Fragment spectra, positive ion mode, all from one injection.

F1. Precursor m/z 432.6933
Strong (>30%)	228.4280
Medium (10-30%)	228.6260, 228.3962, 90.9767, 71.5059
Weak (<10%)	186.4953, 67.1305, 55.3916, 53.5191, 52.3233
Reads as inorganic or metal-containing ion. This scan alone may not settle the call. (p = 0.78). RT 494 s. Energy setting: 50.

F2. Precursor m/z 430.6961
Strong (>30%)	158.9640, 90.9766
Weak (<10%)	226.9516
Reads as inorganic or metal-containing ion. (p = 0.80). RT 494 s. Energy setting: 50.

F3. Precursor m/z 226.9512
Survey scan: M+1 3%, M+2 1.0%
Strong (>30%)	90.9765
Reads as inorganic or metal-containing ion. (p = 0.65). RT 494 s. Energy setting: 50.

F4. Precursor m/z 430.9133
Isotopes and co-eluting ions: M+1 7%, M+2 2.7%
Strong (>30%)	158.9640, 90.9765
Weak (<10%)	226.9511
Likely salt cluster ion: C6H6O12Na7+. (p = 0.84). RT 495 s. Energy setting: 50.

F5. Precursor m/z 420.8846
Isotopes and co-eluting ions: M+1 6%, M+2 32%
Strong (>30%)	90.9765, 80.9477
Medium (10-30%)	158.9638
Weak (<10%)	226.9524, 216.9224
Reads as inorganic or metal-containing ion. (p = 0.80). RT 495 s. Energy setting: 50.

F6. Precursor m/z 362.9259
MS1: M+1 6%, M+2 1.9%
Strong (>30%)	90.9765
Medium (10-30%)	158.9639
Reads as inorganic or metal-containing ion. (p = 0.80). RT 495 s. Energy setting: 50.

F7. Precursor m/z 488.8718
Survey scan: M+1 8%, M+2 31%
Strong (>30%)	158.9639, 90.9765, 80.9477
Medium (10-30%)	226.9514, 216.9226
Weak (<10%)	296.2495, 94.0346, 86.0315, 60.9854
Reads as inorganic or metal-containing ion. (p = 0.80). RT 495 s. Energy setting: 50.

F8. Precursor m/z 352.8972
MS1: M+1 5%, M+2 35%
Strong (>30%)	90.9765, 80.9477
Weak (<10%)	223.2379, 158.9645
Reads as inorganic or metal-containing ion. (p = 0.80). RT 495 s. Energy setting: 50.

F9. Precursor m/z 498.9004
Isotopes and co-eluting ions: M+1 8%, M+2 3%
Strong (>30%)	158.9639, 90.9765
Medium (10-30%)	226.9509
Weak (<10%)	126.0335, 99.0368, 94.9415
Likely salt cluster ion: C7H3O10F6Na6+. (p = 0.96). RT 495 s. Energy setting: 50.

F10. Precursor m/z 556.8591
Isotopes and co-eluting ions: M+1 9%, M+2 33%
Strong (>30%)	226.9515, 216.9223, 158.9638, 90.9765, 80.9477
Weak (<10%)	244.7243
Reads as inorganic or metal-containing ion. (p = 0.80). RT 495 s. Energy setting: 50.

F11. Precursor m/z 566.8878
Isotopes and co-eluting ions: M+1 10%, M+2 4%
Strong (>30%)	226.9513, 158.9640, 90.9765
Reads as inorganic or metal-containing ion. (p = 0.80). RT 495 s. Energy setting: 50.

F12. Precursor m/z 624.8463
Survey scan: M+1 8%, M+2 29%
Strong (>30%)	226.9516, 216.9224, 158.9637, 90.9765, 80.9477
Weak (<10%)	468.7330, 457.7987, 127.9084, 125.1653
Reads as inorganic or metal-containing ion. (p = 0.80). RT 495 s. Energy setting: 50.

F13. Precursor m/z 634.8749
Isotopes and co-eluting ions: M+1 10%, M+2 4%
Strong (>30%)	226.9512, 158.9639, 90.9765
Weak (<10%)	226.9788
Reads as inorganic or metal-containing ion. (p = 0.80). RT 495 s. Energy setting: 50.

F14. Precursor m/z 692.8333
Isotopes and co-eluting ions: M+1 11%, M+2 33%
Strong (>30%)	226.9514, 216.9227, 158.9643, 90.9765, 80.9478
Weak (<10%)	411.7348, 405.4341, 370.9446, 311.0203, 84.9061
Reads as inorganic or metal-containing ion. (p = 0.80). RT 496 s. Energy setting: 50.

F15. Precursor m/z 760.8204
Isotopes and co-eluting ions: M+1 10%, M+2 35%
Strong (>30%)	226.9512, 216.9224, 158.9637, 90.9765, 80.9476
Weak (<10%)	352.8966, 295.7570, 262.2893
Likely salt cluster ion: C10H10O20ClNa12+. (p = 0.89). RT 496 s. Energy setting: 50.

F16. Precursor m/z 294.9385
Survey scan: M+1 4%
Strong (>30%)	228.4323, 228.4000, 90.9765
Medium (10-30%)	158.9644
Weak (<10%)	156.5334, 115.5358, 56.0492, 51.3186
Likely salt cluster ion: C4H4O8Na5+. (p = 0.96). RT 496 s. Energy setting: 50.

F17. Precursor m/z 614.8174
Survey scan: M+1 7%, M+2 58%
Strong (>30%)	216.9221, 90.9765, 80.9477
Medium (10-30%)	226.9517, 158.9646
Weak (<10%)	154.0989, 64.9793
Reads as inorganic or metal-containing ion. (p = 0.80). RT 496 s. Energy setting: 50.

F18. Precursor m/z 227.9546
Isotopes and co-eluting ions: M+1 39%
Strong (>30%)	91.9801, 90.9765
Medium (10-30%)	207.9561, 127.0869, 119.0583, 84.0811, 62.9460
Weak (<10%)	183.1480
No confident formula. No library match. RT 496 s. Energy setting: 50.

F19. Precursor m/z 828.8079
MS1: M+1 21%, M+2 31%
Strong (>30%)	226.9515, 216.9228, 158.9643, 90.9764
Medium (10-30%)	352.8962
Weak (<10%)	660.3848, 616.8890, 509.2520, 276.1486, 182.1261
Likely salt cluster ion: C11H11O22ClNa13+. (p = 0.81). RT 496 s. Energy setting: 50.

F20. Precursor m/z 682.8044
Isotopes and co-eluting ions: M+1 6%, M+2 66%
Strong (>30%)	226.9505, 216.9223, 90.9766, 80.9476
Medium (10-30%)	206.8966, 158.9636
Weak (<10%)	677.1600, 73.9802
Reads as inorganic or metal-containing ion. (p = 0.80). RT 496 s. Energy setting: 50.

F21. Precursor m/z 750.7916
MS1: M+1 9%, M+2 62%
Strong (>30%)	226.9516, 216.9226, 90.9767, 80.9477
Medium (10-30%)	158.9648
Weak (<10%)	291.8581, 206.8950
Likely salt cluster ion: C9H9O18Cl2Na12+. (p = 0.92). RT 496 s. Energy setting: 50.

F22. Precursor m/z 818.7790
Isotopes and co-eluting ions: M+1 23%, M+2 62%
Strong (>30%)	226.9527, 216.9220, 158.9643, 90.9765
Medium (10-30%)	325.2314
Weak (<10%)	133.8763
Likely salt cluster ion: C10H10O20Cl2Na13+. (p = 0.88). RT 497 s. Energy setting: 50.

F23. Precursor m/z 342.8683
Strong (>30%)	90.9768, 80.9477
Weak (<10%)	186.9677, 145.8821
Reads as inorganic or metal-containing ion. (p = 0.65). RT 497 s. Energy setting: 50.

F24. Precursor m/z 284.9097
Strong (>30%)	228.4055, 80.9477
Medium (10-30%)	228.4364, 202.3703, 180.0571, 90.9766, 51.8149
Likely salt cluster ion: C3H3O6ClNa5+. This scan alone may not settle the call. (p = 0.93). RT 497 s. Energy setting: 50.

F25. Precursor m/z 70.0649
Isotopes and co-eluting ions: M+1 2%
Strong (>30%)	70.0650 [C4H8N+ (precursor)]
Weak (<10%)	68.0490, 43.0541 [C3H7+ loss of HCN], 41.0386 [C3H5+ loss of CH3N]
Composition C4H8N+; not identified further. (p = 0.99). RT 497 s. Energy setting: 50.

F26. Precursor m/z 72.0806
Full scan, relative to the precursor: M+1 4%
Strong (>30%)	72.0807 [C4H10N+ (precursor)], 55.0541 [C4H7+ loss of NH3]
Medium (10-30%)	57.0572
Composition C4H10N+; not identified further. May be an in-source fragment. (p = 1.00). RT 497 s. Energy setting: 50.

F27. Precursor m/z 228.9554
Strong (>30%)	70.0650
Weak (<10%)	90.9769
Reads as inorganic or metal-containing ion. This scan alone may not settle the call. (p = 0.78) The spectrum may be mixed. RT 497 s. Energy setting: 50.

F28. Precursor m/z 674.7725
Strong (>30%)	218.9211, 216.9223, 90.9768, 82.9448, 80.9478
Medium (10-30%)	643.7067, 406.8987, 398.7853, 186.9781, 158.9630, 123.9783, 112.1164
Reads as inorganic or metal-containing ion. (p = 0.80). RT 497 s. Energy setting: 50.

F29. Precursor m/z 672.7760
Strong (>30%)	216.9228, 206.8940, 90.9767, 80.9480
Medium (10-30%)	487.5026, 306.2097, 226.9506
Reads as inorganic or metal-containing ion. (p = 0.80). RT 498 s. Energy setting: 50.

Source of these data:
Source: Escherichia coli
Mass spectrometer: Thermo Orbitrap Exploris 240
Sample metadata: strain: clinical isolate; treatment: untreated growth control; time: 2 h; material: culture supernatant; sample source: E coli bacteria medium supernatant; timepoint: 2h
Dataset: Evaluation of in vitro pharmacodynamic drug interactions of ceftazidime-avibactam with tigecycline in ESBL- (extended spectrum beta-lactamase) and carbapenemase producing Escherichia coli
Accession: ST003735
